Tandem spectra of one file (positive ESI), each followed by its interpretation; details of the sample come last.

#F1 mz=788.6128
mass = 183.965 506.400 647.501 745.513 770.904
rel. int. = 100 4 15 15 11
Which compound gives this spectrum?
Best ion formula, uncertain: C44H87NO8P+. A better scan would help confirm this. Retention 78.9 min.

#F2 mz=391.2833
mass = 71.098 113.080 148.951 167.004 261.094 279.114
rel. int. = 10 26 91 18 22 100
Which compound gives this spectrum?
Best ion formula, uncertain: C24H39O4+. A better scan would help confirm this. Some main peaks are unassigned, so the spectrum may be mixed. Retention 79.0 min.

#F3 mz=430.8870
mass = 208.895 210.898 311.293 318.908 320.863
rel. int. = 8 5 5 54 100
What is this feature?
Likely inorganic or metal-containing ion. Estimated probability 0.80. Retention 79.1 min.

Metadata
Species: Mus musculus
Instrument: LTQ Orbitrap Velos
Study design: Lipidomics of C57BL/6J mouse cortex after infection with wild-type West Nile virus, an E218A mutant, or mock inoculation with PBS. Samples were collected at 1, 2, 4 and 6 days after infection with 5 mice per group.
Time: 1 days
Method: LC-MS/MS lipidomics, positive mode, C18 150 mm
Extract: MPLEx chloroform/methanol, lipid phase
Strain: C57BL/6J
Treatment: wild-type West Nile virus
Material: brain cortex
Project: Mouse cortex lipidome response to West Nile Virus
